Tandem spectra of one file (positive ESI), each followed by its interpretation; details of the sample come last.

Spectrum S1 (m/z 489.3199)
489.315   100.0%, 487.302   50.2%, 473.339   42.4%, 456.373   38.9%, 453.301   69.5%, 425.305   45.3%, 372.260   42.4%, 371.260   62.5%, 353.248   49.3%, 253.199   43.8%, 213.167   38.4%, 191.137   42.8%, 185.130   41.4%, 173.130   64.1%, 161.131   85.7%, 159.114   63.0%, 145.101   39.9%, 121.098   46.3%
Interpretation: Ion formula probably C29H45O6+. A better scan would help confirm this. tR 4.3 min.

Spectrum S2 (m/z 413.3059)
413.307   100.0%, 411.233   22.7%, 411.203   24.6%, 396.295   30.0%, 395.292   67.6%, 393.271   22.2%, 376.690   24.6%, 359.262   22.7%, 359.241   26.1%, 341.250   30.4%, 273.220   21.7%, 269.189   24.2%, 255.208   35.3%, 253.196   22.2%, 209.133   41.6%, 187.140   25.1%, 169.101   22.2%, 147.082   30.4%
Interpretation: Low-mass fragments fit 169.101 C13H13+. tR 4.2 min.

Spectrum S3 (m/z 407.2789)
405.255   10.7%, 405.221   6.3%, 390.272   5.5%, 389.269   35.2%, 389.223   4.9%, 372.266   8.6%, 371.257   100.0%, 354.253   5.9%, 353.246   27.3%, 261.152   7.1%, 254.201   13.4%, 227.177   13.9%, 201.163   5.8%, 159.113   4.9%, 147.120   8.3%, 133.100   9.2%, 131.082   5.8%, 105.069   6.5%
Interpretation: C24H39O5+; most likely C24H38O5 as [M+H]+. No structure assigned. Likely class: Steroids and steroid derivatives. (p = 0.85). tR 4.4 min.
Fragment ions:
m/z 371.257 C24H35O3+
m/z 353.246 C24H33O2+
m/z 254.201 C19H26+•
m/z 227.177 C17H23+
m/z 201.163 C15H21+
m/z 133.100 C10H13+
m/z 105.069 C8H9+
Structure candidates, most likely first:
7-Ketodeoxycholic acid, CC(CCC(=O)O)C1CCC2C3C(=O)CC4CC(O)CCC4(C)C3CC(O)C12C as [M+H]+ (0.10)
alpha-Phocaecholic acid, CC(CC(O)C(=O)O)C1CCC2C3C(O)CC4CC(O)CCC4(C)C3CC(O)C12C as [M+H-H2O]+ (0.05)
3alpha,12beta-Dihydroxy-11-oxo-5beta-cholan-24-oic Acid, CC(CCC(=O)O)C1CCC2C3CCC4CC(O)CCC4(C)C3C(=O)C(O)C12C as [M+H]+ (0.03)
CC1CCC(=O)OC2CC3C4C(O)CC5CC(O)CCC5(C)C4CC(O)C3(C)C12 as [M+H]+ (0.03)
other (0.79)

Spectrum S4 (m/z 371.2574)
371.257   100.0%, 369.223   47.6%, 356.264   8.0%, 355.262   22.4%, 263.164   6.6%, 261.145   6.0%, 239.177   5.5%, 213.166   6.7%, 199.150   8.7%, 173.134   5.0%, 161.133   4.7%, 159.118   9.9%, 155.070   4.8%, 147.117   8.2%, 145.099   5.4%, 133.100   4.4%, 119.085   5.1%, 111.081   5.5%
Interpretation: Ion formula probably C24H35O3+. A better scan would help confirm this. tR 4.4 min.

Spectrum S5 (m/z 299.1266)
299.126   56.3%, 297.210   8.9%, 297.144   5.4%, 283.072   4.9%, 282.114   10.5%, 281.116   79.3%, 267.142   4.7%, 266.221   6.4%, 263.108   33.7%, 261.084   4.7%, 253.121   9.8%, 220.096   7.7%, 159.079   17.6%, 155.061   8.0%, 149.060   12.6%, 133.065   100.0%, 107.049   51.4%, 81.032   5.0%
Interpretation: [M+H]+ of C18H18O4; best candidate, uncertain: Enterolactone, O=C1OCC(Cc2cccc(O)c2)C1Cc1cccc(O)c1. Likely class: Furanoid lignans. (p = 0.57). tR 4.2 min.
Fragment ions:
m/z 299.126 C18H19O4+ (precursor)
m/z 281.116 C18H17O3+
m/z 253.121 C17H17O2+
m/z 159.079 C11H11O+
m/z 133.065 C9H9O+
m/z 107.049 C7H7O+
Structure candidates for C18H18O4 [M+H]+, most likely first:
Enterolactone, O=C1OCC(Cc2cccc(O)c2)C1Cc1cccc(O)c1 (0.57)
3,4-bis[(4-hydroxyphenyl)methyl]oxolan-2-one, O=C1OCC(Cc2ccc(O)cc2)C1Cc1ccc(O)cc1 (0.05)
other (0.38)

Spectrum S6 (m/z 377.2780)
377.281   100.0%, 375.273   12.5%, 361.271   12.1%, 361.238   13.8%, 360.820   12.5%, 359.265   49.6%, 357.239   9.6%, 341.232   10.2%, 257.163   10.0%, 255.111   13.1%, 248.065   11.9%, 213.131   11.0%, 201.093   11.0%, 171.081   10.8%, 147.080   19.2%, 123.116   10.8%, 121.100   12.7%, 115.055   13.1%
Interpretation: Ion formula probably C22H37N2O3+. tR 4.4 min.

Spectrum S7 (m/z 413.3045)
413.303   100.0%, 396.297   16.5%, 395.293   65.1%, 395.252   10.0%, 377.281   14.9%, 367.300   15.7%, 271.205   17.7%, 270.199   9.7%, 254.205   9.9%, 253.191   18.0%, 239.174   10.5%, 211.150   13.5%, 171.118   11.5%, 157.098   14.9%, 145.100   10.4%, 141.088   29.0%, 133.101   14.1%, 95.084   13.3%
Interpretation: Ion formula C27H41O3+; adduct and structure open. tR 4.2 min.

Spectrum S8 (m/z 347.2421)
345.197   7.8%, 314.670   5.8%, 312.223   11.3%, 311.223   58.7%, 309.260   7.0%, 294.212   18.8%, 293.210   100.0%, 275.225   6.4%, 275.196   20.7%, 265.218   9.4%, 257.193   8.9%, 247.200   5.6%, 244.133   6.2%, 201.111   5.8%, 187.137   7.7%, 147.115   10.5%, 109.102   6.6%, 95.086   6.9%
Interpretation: Ion formula C18H35O6+; adduct and structure open. A better scan would help confirm this. tR 4.4 min.

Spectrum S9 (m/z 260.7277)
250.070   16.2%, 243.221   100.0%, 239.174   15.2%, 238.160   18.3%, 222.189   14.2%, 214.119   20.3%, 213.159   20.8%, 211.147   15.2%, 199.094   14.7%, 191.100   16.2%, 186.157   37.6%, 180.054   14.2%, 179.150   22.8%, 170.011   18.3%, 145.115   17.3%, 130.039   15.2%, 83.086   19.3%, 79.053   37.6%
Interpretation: No confident match or formula. tR 4.1 min.

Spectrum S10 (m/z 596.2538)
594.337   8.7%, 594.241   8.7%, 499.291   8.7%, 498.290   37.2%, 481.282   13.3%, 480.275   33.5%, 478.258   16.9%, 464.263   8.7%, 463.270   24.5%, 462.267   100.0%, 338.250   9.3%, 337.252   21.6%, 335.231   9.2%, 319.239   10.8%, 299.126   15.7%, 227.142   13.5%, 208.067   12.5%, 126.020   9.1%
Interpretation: Tentatively 3-Sulfocholyltaurine, CC(CCC(=O)NCCS(=O)(=O)O)C1CCC2C3C(O)CC4CC(OS(=O)(=O)O)CCC4(C)C3CC(O)C12C or a related isomer (C26H45NO10S2, [M+H]+). Likely class: Steroids and steroid derivatives. (p = 0.51). tR 4.2 min.
Fragment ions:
m/z 481.282 C23H45O8S+
m/z 338.250 C20H36NOS+
m/z 337.252 C24H33O+
m/z 319.239 C24H31+
m/z 299.126 C18H19O4+
m/z 227.142 C16H19O+
m/z 126.020 C2H8NO3S+
Structure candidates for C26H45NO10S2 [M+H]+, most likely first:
3-Sulfocholyltaurine, CC(CCC(=O)NCCS(=O)(=O)O)C1CCC2C3C(O)CC4CC(OS(=O)(=O)O)CCC4(C)C3CC(O)C12C (0.29)
CC(CCC(=O)NCCS(=O)(=O)O)C1CCC2C3C(OS(=O)(=O)O)CC4CC(O)CCC4(C)C3CC(O)C12C (0.07)
CC(CCC(=O)NCCS(=O)(=O)O)C1CCC2C3C(OS(=O)(=O)O)C(O)C4CC(O)CCC4(C)C3CCC12C (0.03)
other (0.61)

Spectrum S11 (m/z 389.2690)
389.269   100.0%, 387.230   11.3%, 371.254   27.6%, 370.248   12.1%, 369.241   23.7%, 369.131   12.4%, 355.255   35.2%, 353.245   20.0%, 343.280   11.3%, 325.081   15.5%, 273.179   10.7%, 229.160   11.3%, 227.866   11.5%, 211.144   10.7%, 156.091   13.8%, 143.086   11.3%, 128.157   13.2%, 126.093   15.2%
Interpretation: Ion formula probably C24H37O4+. tR 4.1 min.

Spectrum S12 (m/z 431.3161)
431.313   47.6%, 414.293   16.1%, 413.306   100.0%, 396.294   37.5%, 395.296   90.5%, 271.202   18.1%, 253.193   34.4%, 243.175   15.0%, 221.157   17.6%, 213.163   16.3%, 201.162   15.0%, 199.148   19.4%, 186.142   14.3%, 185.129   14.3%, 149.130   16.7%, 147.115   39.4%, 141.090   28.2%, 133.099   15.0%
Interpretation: Ion formula C27H43O4+; adduct and structure open. A better scan would help confirm this. tR 4.2 min.

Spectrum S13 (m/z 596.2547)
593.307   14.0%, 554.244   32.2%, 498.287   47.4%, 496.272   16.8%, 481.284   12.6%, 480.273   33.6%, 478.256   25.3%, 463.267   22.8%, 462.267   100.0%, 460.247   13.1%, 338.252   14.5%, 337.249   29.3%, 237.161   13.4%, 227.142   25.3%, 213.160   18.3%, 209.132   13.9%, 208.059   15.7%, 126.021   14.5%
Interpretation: Tentatively 3-Sulfocholyltaurine, CC(CCC(=O)NCCS(=O)(=O)O)C1CCC2C3C(O)CC4CC(OS(=O)(=O)O)CCC4(C)C3CC(O)C12C or a related isomer (C26H45NO10S2, [M+H]+). Likely class: Steroids and steroid derivatives. (p = 0.51). tR 4.2 min.
Fragment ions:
m/z 554.244 C24H44NO9S2+
m/z 498.287 C26H44NO6S+
m/z 481.284 C23H45O8S+
m/z 460.247 C23H40O7S+•
m/z 337.249 C24H33O+
m/z 237.161 C18H21+
m/z 227.142 C16H19O+
m/z 209.132 C16H17+
m/z 208.059 C10H10NO4+
m/z 126.021 C2H8NO3S+
Structure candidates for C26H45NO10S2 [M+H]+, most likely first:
3-Sulfocholyltaurine, CC(CCC(=O)NCCS(=O)(=O)O)C1CCC2C3C(O)CC4CC(OS(=O)(=O)O)CCC4(C)C3CC(O)C12C (0.28)
CC(CCC(=O)NCCS(=O)(=O)O)C1CCC2C3C(OS(=O)(=O)O)CC4CC(O)CCC4(C)C3CC(O)C12C (0.07)
CC(CCC(=O)NCCS(=O)(=O)O)C1CCC2C3C(OS(=O)(=O)O)C(O)C4CC(O)CCC4(C)C3CCC12C (0.03)
other (0.62)

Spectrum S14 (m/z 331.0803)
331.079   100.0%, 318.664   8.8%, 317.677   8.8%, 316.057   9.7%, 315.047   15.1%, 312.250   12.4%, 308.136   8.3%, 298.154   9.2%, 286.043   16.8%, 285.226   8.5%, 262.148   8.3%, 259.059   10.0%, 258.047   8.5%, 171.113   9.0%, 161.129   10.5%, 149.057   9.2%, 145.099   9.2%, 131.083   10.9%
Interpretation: Ion formula C17H15O7+; adduct and structure open. tR 4.3 min.

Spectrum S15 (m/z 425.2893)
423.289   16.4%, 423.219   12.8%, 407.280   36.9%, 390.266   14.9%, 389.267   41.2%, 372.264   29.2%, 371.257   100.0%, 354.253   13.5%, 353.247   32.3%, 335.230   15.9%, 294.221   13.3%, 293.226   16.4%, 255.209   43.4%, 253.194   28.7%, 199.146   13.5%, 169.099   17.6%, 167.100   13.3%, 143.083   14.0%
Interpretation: C24H41O6+; most likely C24H40O6 as [M+H]+. No structure assigned. tR 4.3 min.

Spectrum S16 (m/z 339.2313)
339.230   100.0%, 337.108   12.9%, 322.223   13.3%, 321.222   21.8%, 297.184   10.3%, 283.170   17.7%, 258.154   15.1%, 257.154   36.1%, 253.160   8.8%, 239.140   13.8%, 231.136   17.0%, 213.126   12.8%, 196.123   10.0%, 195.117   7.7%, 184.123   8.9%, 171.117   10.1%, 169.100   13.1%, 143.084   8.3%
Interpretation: Ion formula C23H31O2+; adduct and structure open. tR 4.3 min.

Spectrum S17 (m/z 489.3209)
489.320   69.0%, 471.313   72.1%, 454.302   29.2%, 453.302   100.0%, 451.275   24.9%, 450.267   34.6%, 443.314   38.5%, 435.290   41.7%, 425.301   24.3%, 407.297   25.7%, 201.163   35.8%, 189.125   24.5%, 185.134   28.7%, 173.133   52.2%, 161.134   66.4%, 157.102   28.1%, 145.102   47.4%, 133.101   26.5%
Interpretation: Ion formula C29H45O6+; adduct and structure open. A better scan would help confirm this. tR 4.3 min.

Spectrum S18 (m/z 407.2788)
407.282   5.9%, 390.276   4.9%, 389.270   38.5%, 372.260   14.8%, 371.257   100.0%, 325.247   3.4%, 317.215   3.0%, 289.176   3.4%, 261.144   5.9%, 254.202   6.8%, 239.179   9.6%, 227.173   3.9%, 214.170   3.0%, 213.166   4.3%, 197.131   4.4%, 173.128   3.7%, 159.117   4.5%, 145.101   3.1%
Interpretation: C24H39O5+; most likely C24H38O5 as [M+H]+. No structure assigned. A better scan would help confirm this. (p = 0.79). tR 4.4 min.
Fragment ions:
m/z 371.257 C24H35O3+
m/z 197.131 C15H17+
m/z 159.117 C12H15+
Structure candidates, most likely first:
7-Ketodeoxycholic acid, CC(CCC(=O)O)C1CCC2C3C(=O)CC4CC(O)CCC4(C)C3CC(O)C12C as [M+H]+ (0.09)
alpha-Phocaecholic acid, CC(CC(O)C(=O)O)C1CCC2C3C(O)CC4CC(O)CCC4(C)C3CC(O)C12C as [M+H-H2O]+ (0.04)
3alpha,12beta-Dihydroxy-11-oxo-5beta-cholan-24-oic Acid, CC(CCC(=O)O)C1CCC2C3CCC4CC(O)CCC4(C)C3C(=O)C(O)C12C as [M+H]+ (0.03)
CC1CCC(=O)OC2CC3C4C(O)CC5CC(O)CCC5(C)C4CC(O)C3(C)C12 as [M+H]+ (0.03)
other (0.81)

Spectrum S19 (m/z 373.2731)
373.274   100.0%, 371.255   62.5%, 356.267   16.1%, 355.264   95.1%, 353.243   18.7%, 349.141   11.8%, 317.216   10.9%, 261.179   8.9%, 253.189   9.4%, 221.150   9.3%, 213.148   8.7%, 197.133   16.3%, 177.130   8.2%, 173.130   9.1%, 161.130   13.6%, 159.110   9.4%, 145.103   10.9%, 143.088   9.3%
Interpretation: Ion formula C24H37O3+; adduct and structure open. tR 4.4 min.

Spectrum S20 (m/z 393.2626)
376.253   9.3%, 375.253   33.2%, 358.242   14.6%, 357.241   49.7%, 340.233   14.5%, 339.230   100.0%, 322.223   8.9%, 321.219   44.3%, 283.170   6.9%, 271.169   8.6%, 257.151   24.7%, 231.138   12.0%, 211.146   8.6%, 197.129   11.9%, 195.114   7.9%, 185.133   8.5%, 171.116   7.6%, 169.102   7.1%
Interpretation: Tentatively CC(CC(=O)O)C1CCC2C3C(=O)CC4CC(O)CCC4(C)C3CC(O)C12C or a related isomer (C23H36O5, [M+H]+). Likely class: Steroids and steroid derivatives. (p = 0.50). tR 4.3 min.
Fragment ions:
m/z 375.253 C23H35O4+
m/z 357.241 C23H33O3+
m/z 339.230 C23H31O2+
m/z 321.219 C23H29O+
m/z 231.138 C15H19O2+
m/z 211.146 C16H19+
m/z 171.116 C13H15+
Structure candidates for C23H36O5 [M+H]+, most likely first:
CC(CC(=O)O)C1CCC2C3C(=O)CC4CC(O)CCC4(C)C3CC(O)C12C (0.40)
20,22-dihydrodigoxigenin, CC12CCC(O)CC1CCC1C2CC(O)C2(C)C(C3COC(=O)C3)CCC12O (0.06)
other (0.54)

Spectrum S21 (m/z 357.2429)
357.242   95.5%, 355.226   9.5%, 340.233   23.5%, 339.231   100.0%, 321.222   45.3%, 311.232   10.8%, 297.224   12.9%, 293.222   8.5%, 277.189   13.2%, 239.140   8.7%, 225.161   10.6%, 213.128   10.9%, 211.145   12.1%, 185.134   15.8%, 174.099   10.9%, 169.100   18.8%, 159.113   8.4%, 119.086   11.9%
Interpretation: Ion formula C23H33O3+; adduct and structure open. A better scan would help confirm this. (p = 0.95). tR 4.3 min.
Fragment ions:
m/z 357.242 C23H33O3+ (precursor)
m/z 339.231 C23H31O2+
m/z 321.222 C23H29O+
m/z 213.128 C15H17O+
m/z 169.100 C13H13+
Structure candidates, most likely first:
Digitoxigenin, CC12CCC(O)CC1CCC1C2CCC2(C)C(C3=CC(=O)OC3)CCC12O as [M+H-H2O]+ (0.09)
beta-Anhydroepidigitoxigenin, CC12CCC3C(CCC4CC(O)CCC43C)C1=CCC2C1=CC(=O)OC1 as [M+H]+ (0.06)
other (0.85)

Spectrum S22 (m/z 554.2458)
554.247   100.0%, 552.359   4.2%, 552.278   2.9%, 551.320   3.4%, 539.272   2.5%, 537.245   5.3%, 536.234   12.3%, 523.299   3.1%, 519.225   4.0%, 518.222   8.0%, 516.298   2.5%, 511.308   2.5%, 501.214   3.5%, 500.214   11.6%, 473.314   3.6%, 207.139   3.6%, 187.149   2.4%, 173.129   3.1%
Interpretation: Mass differences fit H2O to 536.234, 2 H2O to 518.222, 3 H2O to 500.214. Ranked ion formulas (unconfirmed): C27H35F3N3O6+, score 0.08. tR 4.3 min.

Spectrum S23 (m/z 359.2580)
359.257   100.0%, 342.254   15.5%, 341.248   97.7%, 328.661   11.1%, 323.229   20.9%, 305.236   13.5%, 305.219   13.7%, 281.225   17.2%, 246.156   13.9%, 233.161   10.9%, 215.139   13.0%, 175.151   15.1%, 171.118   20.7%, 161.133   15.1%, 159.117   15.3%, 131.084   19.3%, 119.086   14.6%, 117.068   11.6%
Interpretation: Ion formula C23H35O3+; adduct and structure open. tR 4.2 min.

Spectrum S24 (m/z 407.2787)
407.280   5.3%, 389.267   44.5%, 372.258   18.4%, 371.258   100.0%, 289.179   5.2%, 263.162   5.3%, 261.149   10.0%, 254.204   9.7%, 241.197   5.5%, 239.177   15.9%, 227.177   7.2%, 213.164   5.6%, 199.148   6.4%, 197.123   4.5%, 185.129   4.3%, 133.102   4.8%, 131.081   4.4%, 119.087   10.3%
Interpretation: C24H39O5+; most likely C24H38O5 as [M+H]+. No structure assigned. (p = 0.80). tR 4.4 min.
Fragment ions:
m/z 407.280 C24H39O5+ (precursor)
m/z 389.267 C24H37O4+
m/z 371.258 C24H35O3+
m/z 289.179 C18H25O3+
m/z 263.162 C16H23O3+
m/z 261.149 C16H21O3+
m/z 227.177 C17H23+
m/z 213.164 C16H21+
m/z 199.148 C15H19+

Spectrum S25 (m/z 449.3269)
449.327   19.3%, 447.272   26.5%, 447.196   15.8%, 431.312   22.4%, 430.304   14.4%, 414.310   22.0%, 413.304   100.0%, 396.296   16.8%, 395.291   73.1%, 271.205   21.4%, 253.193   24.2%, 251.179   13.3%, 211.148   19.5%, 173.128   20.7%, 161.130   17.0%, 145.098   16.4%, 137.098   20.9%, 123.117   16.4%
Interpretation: Ion formula probably C27H45O5+. Likely class: Steroids and steroid derivatives. (p = 0.84). tR 4.3 min.
Fragment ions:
m/z 449.327 C27H45O5+ (precursor)
m/z 431.312 C27H43O4+
m/z 430.304 C27H42O4+•
m/z 413.304 C27H41O3+
m/z 395.291 C27H39O2+
m/z 271.205 C19H27O+
m/z 211.148 C16H19+
m/z 123.117 C9H15+

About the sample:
Species: Mus musculus
MS platform: maXis
Material: feces
Project: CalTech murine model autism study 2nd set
